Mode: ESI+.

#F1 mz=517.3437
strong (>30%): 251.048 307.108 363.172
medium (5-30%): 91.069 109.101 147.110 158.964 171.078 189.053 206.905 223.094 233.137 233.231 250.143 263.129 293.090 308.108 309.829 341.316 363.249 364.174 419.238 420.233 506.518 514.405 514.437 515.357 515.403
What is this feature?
C31H50O4P+; most likely C31H49O4P as [M+H]+. No structure assigned. Class: Organic phosphoric acids and derivatives. This scan alone may not settle the call. Confidence 0.88. Observed at 623 s.
Fragment ions: 109.101 = C8H13+; 171.078 = C5H16O4P+; 293.090 = C15H18O4P+; 307.108 = C16H20O4P+; 341.316 = C25H41+; 363.172 = C20H28O4P+
Ranked candidates for C31H49O4P [M+H]+: 0.13 CC(C)OP(=O)(Oc1ccc(C(C)(C)C)cc1C(C)(C)C)Oc1ccc(C(C)(C)C)cc1C(C)(C)C (in silico); 0.06 CCCOP(=O)(Oc1ccc(C(C)(C)C)cc1C(C)(C)C)Oc1ccc(C(C)(C)C)cc1C(C)(C)C (in silico); 0.81 other

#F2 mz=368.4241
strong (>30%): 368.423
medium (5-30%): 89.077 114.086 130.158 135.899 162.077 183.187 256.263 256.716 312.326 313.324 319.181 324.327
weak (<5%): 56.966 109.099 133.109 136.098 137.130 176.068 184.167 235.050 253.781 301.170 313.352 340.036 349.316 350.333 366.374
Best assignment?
Best ion formula, uncertain: C25H54N+. Observed at 666 s.

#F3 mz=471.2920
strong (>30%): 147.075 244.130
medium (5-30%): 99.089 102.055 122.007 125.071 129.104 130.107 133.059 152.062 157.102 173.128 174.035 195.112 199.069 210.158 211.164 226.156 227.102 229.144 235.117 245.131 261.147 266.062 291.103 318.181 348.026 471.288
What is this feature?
Best ion formula, uncertain: C21H39N6O6+. This scan alone may not settle the call. Confidence 0.68. Observed at 39 s.
Fragment ions: 102.055 = C4H8NO2+; 122.007 = C2H4NO5+; 125.071 = C6H9N2O+; 147.075 = C5H11N2O3+; 173.128 = C8H17N2O2+; 195.112 = C10H15N2O2+; 261.147 = C16H21O3+; 291.103 = C8H15N6O6+; 471.288 = precursor
Ranked candidates for C21H38N6O6 [M+H]+: 0.11 CC(C)C(NC(=O)C(N)CCCCN)C(=O)N1CCCC1C(=O)NC(CCC(N)=O)C(=O)O (in silico); 0.89 other

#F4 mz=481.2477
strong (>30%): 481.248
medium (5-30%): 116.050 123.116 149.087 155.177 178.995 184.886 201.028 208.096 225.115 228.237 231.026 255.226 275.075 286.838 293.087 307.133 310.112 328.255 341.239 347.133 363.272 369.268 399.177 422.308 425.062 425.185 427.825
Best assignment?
Neutral losses: C4H8 to 425.185. Fragments with one fitting formula: 123.116 C9H15+, 116.050 C8H6N+. No formula scored well. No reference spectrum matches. Observed at 551 s.

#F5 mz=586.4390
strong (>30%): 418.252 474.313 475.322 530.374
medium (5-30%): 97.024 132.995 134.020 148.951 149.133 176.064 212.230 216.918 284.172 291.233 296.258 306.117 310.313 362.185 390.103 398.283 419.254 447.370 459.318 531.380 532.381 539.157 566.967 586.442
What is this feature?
Best ion formula, uncertain: C38H56N3O2+. This scan alone may not settle the call. Confidence 0.69. Observed at 705 s.
Fragment ions: 291.233 = C19H31O2+; 296.258 = C18H34NO2+; 362.185 = C22H24N3O2+; 398.283 = C29H36N+; 447.370 = C31H47N2+; 474.313 = C30H40N3O2+; 530.374 = C34H48N3O2+

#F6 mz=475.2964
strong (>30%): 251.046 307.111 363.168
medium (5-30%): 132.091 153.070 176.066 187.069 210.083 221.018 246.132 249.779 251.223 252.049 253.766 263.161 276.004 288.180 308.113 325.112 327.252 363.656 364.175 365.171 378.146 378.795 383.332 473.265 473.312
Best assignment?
Best ion formula, uncertain: C28H44O4P+. Class: Organic phosphoric acids and derivatives. Confidence 0.82. Observed at 500 s.
Fragment ions: 153.070 = C12H9+; 307.111 = C16H20O4P+; 363.168 = C20H28O4P+; 383.332 = C27H43O+
Ranked candidates for C28H43O4P [M+H]+: 0.31 CC(C)(C)CC(C)(C)c1ccc(OP(=O)(O)Oc2ccc(C(C)(C)CC(C)(C)C)cc2)cc1; 0.17 bis(4-tert-butylphenyl) 2-ethylhexyl phosphate, CCCCC(CC)COP(=O)(Oc1ccc(C(C)(C)C)cc1)Oc1ccc(C(C)(C)C)cc1; 0.06 bis(2,4-ditert-butylphenyl) hydrogen phosphate, CC(C)(C)c1ccc(OP(=O)(O)Oc2ccc(C(C)(C)C)cc2C(C)(C)C)c(C(C)(C)C)c1; 0.05 bis(4-octylphenyl) hydrogen phosphate, CCCCCCCCc1ccc(OP(=O)(O)Oc2ccc(CCCCCCCC)cc2)cc1; 0.41 other

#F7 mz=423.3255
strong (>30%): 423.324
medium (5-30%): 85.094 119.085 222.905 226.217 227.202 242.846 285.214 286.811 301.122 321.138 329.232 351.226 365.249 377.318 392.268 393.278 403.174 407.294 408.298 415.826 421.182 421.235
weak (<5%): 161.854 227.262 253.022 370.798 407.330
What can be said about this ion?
Best ion formula, uncertain: C29H43O2+. Observed at 614 s.

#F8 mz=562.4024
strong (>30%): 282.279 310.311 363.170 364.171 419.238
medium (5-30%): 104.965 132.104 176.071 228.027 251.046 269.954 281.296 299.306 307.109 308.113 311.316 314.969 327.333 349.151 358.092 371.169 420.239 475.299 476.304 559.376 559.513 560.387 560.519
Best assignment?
Best ion formula, uncertain: C33H57NO4P+. Confidence 0.70. Observed at 623 s.
Fragment ions: 251.046 = C12H12O4P+; 282.279 = C18H36NO+; 310.311 = C20H40NO+; 363.170 = C20H28O4P+; 475.299 = C28H44O4P+

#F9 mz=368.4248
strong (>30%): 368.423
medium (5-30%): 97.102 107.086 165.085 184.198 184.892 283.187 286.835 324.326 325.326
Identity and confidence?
Best ion formula, uncertain: C25H54N+. Observed at 558 s.

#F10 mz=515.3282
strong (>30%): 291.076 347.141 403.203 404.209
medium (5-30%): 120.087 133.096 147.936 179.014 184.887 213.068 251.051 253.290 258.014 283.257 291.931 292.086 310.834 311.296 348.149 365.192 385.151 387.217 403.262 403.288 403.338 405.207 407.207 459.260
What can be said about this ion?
Best ion formula, uncertain: C31H48O4P+. This scan alone may not settle the call. Confidence 0.74. Observed at 576 s.
Fragment ions: 291.076 = C15H16O4P+; 347.141 = C19H24O4P+; 403.203 = C23H32O4P+; 403.338 = C30H43+

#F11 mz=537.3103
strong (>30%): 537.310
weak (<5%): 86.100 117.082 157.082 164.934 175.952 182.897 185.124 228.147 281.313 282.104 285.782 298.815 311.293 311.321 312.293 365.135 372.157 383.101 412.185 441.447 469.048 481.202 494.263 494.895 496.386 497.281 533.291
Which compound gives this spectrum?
Best ion formula, uncertain: C31H47NaO4P+. This ion alone may not settle the call. Observed at 575 s.

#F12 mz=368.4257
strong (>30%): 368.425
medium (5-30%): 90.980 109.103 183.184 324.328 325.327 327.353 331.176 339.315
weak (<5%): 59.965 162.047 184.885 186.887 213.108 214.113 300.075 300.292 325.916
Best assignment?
Best ion formula, uncertain: C25H54N+. This scan alone may not settle the call. Observed at 791 s.

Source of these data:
Mass spectrometer: maXis
Run type: blank
Project: CF Strains Todd Hewitt Agar
Repository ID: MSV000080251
